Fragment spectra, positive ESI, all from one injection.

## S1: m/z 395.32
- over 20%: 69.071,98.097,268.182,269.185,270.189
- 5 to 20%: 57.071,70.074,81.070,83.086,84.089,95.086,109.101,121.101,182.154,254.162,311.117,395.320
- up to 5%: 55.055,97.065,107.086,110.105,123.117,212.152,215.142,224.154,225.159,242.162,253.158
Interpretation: Small ions: 109.101 C8H13+, 98.097 C6H12N+, 95.086 C7H11+, 83.086 C6H11+, 81.070 C6H9+, 69.071 C5H9+. Eluted at 9.0 min.

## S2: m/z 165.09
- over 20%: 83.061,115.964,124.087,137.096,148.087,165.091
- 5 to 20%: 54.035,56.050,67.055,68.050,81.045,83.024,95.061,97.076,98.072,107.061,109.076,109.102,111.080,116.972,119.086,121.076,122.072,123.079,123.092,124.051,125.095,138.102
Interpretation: Small ions: 148.087 C8H10N3+, 137.096 C9H13O+, 124.087 C6H10N3+, 124.051 C5H6N3O+, 123.092 C7H11N2+, 122.072 C6H8N3+, 121.076 C7H9N2+, 119.086 C9H11+, 109.102 C8H13+, 109.076 C6H9N2+, 107.061 C6H7N2+, 98.072 C4H8N3+, 97.076 C5H9N2+, 95.061 C5H7N2+, 67.055 C5H7+, 56.050 C3H6N+. Eluted at 9.0 min.

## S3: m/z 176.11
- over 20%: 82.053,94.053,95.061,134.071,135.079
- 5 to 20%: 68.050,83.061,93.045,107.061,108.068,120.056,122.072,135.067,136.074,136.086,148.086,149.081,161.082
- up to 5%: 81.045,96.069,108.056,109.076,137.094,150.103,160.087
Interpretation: Unknown. Eluted at 8.9 min.

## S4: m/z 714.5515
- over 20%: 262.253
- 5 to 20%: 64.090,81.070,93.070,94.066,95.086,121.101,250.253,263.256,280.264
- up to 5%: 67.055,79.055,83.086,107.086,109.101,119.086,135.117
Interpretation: Small ions: 95.086 C7H11+, 94.066 C6H8N+, 93.070 C7H9+, 81.070 C6H9+. Eluted at 8.9 min.

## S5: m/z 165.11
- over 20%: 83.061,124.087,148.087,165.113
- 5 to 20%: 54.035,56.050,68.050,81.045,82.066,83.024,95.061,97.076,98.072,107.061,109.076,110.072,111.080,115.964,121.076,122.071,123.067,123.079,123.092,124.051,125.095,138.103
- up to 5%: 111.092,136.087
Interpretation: Small ions: 98.072 C4H8N3+, 97.076 C5H9N2+, 83.061 C4H7N2+, 82.066 C5H8N+, 68.050 C4H6N+, 54.035 C3H4N+. Eluted at 8.9 min.

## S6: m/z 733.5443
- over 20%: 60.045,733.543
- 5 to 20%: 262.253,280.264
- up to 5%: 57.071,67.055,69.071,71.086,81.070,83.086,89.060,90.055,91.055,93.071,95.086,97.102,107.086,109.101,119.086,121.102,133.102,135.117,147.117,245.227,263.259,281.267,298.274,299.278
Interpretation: Small ions: 119.086 C9H11+, 109.101 C8H13+, 107.086 C8H11+, 97.102 C7H13+, 95.086 C7H11+, 93.071 C7H9+, 91.055 C7H7+, 89.060 C4H9O2+, 83.086 C6H11+, 81.070 C6H9+, 71.086 C5H11+, 69.071 C5H9+, 67.055 C5H7+, 60.045 C2H6NO+. Possible markers: 89.060 (polyethylene glycol unit). Eluted at 8.8 min.

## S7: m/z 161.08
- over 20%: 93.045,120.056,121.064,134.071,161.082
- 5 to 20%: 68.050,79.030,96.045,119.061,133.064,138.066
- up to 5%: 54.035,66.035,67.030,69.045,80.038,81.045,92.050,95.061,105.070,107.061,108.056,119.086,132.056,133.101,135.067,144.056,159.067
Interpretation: Small ions: 108.056 C5H6N3+, 107.061 C6H7N2+, 96.045 C5H6NO+, 95.061 C5H7N2+, 93.045 C5H5N2+, 92.050 C6H6N+, 79.030 C4H3N2+, 68.050 C4H6N+, 67.030 C3H3N2+, 54.035 C3H4N+. Eluted at 8.8 min.

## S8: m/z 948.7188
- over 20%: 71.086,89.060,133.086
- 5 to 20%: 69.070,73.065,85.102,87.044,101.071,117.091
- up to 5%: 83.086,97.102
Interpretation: Small ions: 117.091 C6H13O2+, 101.071 C4H9N2O+, 89.060 C4H9O2+, 87.044 C4H7O2+, 85.102 C6H13+, 73.065 C4H9O+, 71.086 C5H11+, 69.070 C5H9+. Possible markers: 89.060 (polyethylene glycol unit). Eluted at 8.9 min.

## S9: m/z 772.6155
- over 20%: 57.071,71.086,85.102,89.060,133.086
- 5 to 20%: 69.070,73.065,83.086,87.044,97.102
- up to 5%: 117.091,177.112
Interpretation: Small ions: 97.102 C7H13+, 89.060 C4H9O2+, 87.044 C4H7O2+, 85.102 C6H13+, 83.086 C6H11+, 73.065 C4H9O+, 71.086 C5H11+, 69.070 C5H9+, 57.071 C4H9+. Possible markers: 89.060 (polyethylene glycol unit). Eluted at 8.9 min.

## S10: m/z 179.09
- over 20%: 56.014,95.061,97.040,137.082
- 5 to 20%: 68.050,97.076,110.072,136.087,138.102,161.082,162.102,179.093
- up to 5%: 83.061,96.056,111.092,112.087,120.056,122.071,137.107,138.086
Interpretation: Small ions: 137.082 C6H9N4+, 110.072 C5H8N3+, 97.076 C5H9N2+, 97.040 C4H5N2O+, 95.061 C5H7N2+, 68.050 C4H6N+, 56.014 C2H2NO+. Eluted at 8.8 min.

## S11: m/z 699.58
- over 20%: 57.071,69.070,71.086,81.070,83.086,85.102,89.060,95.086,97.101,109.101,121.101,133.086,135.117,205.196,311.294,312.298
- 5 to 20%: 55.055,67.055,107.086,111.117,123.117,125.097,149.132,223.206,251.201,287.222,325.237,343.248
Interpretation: Small ions: 125.097 C8H13O+, 111.117 C8H15+, 109.101 C8H13+, 107.086 C8H11+, 97.101 C7H13+, 95.086 C7H11+, 89.060 C4H9O2+, 85.102 C6H13+, 83.086 C6H11+, 81.070 C6H9+, 71.086 C5H11+, 69.070 C5H9+, 67.055 C5H7+, 57.071 C4H9+, 55.055 C4H7+. Possible markers: 89.060 (polyethylene glycol unit). Eluted at 8.8 min.

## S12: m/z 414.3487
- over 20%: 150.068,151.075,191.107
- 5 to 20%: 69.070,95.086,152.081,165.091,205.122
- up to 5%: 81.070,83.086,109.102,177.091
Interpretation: Small ions: 95.086 C7H11+, 69.070 C5H9+. Eluted at 8.9 min.

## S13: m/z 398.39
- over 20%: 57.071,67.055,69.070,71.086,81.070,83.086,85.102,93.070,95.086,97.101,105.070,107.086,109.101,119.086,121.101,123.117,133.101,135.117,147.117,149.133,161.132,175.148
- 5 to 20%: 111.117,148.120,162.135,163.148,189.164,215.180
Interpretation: Small ions: 163.148 C12H19+, 161.132 C12H17+, 119.086 C9H11+, 111.117 C8H15+, 109.101 C8H13+, 107.086 C8H11+, 105.070 C8H9+, 97.101 C7H13+, 95.086 C7H11+, 93.070 C7H9+, 85.102 C6H13+, 83.086 C6H11+, 81.070 C6H9+, 71.086 C5H11+, 69.070 C5H9+, 67.055 C5H7+, 57.071 C4H9+. Eluted at 8.8 min.

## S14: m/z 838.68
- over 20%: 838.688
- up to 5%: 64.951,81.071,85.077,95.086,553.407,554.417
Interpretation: Small ions: 95.086 C7H11+, 85.077 C4H9N2+, 81.071 C6H9+. Eluted at 8.9 min.

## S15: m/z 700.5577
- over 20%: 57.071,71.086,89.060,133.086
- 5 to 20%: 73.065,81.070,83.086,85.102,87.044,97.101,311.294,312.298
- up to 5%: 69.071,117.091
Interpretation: Small ions: 97.101 C7H13+, 89.060 C4H9O2+, 87.044 C4H7O2+, 85.102 C6H13+, 83.086 C6H11+, 81.070 C6H9+, 73.065 C4H9O+, 71.086 C5H11+, 57.071 C4H9+. Possible markers: 89.060 (polyethylene glycol unit). Eluted at 8.9 min.

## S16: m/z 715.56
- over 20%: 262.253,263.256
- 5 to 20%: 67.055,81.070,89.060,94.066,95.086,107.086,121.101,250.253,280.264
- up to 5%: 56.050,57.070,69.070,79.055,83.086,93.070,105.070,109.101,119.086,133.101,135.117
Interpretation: Small ions: 107.086 C8H11+, 95.086 C7H11+, 94.066 C6H8N+, 89.060 C4H9O2+, 81.070 C6H9+, 67.055 C5H7+. Eluted at 8.9 min.

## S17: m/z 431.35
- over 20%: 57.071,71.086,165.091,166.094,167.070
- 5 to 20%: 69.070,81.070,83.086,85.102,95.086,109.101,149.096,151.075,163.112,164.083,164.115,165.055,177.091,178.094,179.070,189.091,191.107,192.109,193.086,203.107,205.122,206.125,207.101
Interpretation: Small ions: 163.112 C11H15O+, 149.096 C10H13O+, 109.101 C8H13+, 95.086 C7H11+, 85.102 C6H13+, 83.086 C6H11+, 81.070 C6H9+, 71.086 C5H11+, 69.070 C5H9+, 57.071 C4H9+. Eluted at 9.0 min.

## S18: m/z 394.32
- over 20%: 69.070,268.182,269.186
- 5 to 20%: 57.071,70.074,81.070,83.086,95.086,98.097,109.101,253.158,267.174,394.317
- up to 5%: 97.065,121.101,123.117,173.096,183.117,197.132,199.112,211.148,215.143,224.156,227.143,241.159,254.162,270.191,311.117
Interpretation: Small ions: 109.101 C8H13+, 98.097 C6H12N+, 95.086 C7H11+, 83.086 C6H11+, 81.070 C6H9+, 69.070 C5H9+, 57.071 C4H9+. Eluted at 8.9 min.

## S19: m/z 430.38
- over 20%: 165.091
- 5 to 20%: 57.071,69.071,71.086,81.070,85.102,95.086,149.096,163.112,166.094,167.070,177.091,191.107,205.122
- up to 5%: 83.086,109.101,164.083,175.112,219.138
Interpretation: Small ions: 163.112 C11H15O+, 149.096 C10H13O+, 95.086 C7H11+, 85.102 C6H13+, 81.070 C6H9+, 71.086 C5H11+, 69.071 C5H9+. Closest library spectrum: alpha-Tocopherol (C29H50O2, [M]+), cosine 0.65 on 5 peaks; too weak to name it. Eluted at 9.0 min.

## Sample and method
Source: Euphorbiaceae
Mass spectrometer: Q-Exactive Plus
Preparation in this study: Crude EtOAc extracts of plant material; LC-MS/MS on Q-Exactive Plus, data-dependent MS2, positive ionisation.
Setting: New Caledonia
Method: Q-Exactive Plus, ddMS2, positive mode
Material: plant crude extract
Extract: ethyl acetate
Title: New Caledonian Euphorbiaceae part2
Accession: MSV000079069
